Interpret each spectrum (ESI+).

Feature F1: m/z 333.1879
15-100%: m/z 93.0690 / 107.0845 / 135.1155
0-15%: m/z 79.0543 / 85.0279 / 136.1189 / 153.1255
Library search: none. Formula: undetermined. Mass differences fit C6H12O6 to 153.1255. Small ions: 79.0543 C6H7+. It comes off at 216 s.

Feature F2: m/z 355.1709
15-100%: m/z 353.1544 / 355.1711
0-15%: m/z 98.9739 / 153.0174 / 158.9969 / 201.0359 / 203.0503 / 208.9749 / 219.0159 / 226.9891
Tentative composition C16H28NaO7+. A better scan would help confirm this. It comes off at 227 s.

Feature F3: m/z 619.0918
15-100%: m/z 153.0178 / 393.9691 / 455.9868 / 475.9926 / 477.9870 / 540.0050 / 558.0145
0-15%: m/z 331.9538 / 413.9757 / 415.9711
Likely inorganic or metal-containing ion. Confidence 0.80. It comes off at 231 s.

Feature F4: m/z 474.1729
15-100%: m/z 284.1153 [C14H14N5O2+] / 327.1203 / 328.1216 / 345.1307 [C15H17N6O4+] / 346.1350
0-15%: m/z 132.0447 [C8H6NO+] / 153.0177 [C7H5O4+] / 242.0934 [C13H12N3O2+] / 259.1200 [C13H15N4O2+] / 302.1244
Likely Folinic acid, Nc1nc(=O)c2c([nH]1)NCC(CNc1ccc(C(=O)NC(CCC(=O)O)C(=O)O)cc1)N2C=O (C20H23N7O7, [M+H]+). Likely class: Carboxylic acids and derivatives. Confidence 0.74. It comes off at 189 s.
Possible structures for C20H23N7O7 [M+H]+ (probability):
Folinic acid, Nc1nc(=O)c2c([nH]1)NCC(CNc1ccc(C(=O)NC(CCC(=O)O)C(=O)O)cc1)N2C=O: 0.74
CN1C(=O)c2nc(N)nc(=O)n2CC1CNc1ccc(C(=O)NC(CCC(=O)O)C(=O)O)cc1: 0.05
10-Formyltetrahydrofolate, Nc1nc2c(c(=O)[nH]1)NC(CN(C=O)c1ccc(C(=O)NC(CCC(=O)O)C(=O)O)cc1)CN2: 0.03
not listed: 0.18

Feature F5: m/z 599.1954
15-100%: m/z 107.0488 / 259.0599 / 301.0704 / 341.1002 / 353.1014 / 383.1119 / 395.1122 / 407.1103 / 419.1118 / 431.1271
Tentatively Phloretin + C-Hex, C-Hex, O=C(CCc1ccc(O)cc1)c1c(O)c(C2OC(CO)C(O)C(O)C2O)c(O)c(C2OC(CO)C(O)C(O)C2O)c1O (C27H34O15, [M+H]+). It comes off at 233 s.

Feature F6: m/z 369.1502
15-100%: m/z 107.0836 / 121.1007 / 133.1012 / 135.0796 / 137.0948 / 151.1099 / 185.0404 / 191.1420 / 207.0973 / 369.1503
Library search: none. Formula: undetermined. Mass differences fit C6H10O5 to 207.0973. Small ions: 133.1012 C10H13+, 121.1007 C9H13+. It comes off at 225 s.

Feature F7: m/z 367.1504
15-100%: m/z 130.0647 [C9H8N+] / 144.0809 [C10H10N+] / 146.0613 / 153.0188 [C7H5O4+] / 156.0814 [C11H10N+] / 188.0710 [C11H10NO2+] / 208.9769 / 226.9870 / 229.0975 [C13H13N2O2+] / 244.9962
Likely formula C17H22N2O7 ([M+H]+, ion C17H23N2O7+). Confidence 0.83. It comes off at 180 s.
Possible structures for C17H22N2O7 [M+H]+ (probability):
1-beta-D-Glucopyranosyl-L-tryptophan, NC(Cc1cn(C2OC(CO)C(O)C(O)C2O)c2ccccc12)C(=O)O: 0.45
N-(1-Deoxy-1-fructosyl)tryptophan, O=C(O)C(Cc1c[nH]c2ccccc12)NCC1(O)OC(CO)C(O)C1O: 0.03
not listed: 0.52

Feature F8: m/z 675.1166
15-100%: m/z 171.0281 [C7H7O5+] / 179.0306 / 349.0532 [C14H14NaO9+] / 350.0563
0-15%: m/z 127.0403 / 153.0185 [C7H5O4+] / 194.9955 / 365.0157 [C15H9O11+] / 383.0277 / 401.0387
Tentative composition C28H28NaO18+. Likely class: Benzene and substituted derivatives. Confidence 0.73. It comes off at 175 s.

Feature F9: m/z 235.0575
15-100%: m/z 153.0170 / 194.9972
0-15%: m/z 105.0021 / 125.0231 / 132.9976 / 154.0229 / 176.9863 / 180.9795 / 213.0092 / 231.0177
Tentative composition C10H12NaO5+. It comes off at 180 s.

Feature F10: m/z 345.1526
15-100%: m/z 153.0186 [C7H5O4+] / 163.0389 [C9H7O3+] / 345.1528 [C15H22N4NaO4+ precursor]
0-15%: m/z 102.0913 [C5H12NO+] / 147.0423 [C7H8NaO2+] / 165.0889 [C8H14NaO2+] / 181.0588 [C6H10N2NaO3+] / 203.0535 [C7H8N4NaO2+] / 327.1423 [C15H20N4NaO3+] / 343.1400
Likely formula C15H22N4O4 ([M+Na]+, ion C15H22N4NaO4+). Another ion of the same compound would help confirm this. Confidence 0.82. It comes off at 190 s.

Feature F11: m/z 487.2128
15-100%: m/z 487.2141 [C21H36NaO11+ precursor]
0-15%: m/z 140.0680 / 147.0449 [C9H7O2+] / 153.0175 [C7H5O4+] / 201.1619 / 335.0940 [C11H20NaO10+] / 355.1721 [C16H28NaO7+] / 358.9800 / 371.1308 [C15H24NaO9+] / 485.2056
Tentative composition C21H36NaO11+. A better scan would help confirm this. Confidence 0.53. It comes off at 231 s.

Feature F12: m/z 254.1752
15-100%: m/z 136.0764 [C8H10NO+] / 153.0182 / 154.0861 [C8H12NO2+] / 196.1342 [C11H18NO2+] / 212.1651 [C12H22NO2+] / 254.1750 [C14H24NO3+ precursor]
0-15%: m/z 87.0442 [C4H7O2+] / 110.0978 / 112.0764 [C6H10NO+] / 190.9661
Tentative composition C14H24NO3+. Confidence 0.74. It comes off at 191 s.
Possible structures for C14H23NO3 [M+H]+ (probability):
O=C(O)C1CCCCC1C(=O)NC1CCCCC1: 0.10
CCC1OCCC1C(=O)N1CC2CCC(O)C2C1: 0.03
not listed: 0.87

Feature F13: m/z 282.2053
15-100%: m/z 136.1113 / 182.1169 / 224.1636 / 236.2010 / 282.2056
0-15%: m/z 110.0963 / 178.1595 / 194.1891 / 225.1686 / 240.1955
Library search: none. Formula: undetermined. Mass differences fit C2H2O to 240.1955, CH2O2 to 236.2010. Small ions: 110.0963 C7H12N+. It comes off at 230 s.

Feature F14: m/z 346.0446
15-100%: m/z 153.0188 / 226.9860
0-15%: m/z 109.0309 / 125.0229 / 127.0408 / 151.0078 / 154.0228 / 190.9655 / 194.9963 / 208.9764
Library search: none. Formula: undetermined. It comes off at 177 s.

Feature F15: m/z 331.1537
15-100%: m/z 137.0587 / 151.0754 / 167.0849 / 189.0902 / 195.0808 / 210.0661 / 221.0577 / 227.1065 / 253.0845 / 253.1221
Tentative composition C19H23O5+. This spectrum alone may not be enough to confirm it. It comes off at 234 s.

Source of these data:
Study organism: Acinonyx jubatus
Acquired on: maXis
Study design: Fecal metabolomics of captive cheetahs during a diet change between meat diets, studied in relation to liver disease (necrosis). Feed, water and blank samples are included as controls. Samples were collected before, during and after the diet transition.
Method: C18 positive ESI maXis
Dataset: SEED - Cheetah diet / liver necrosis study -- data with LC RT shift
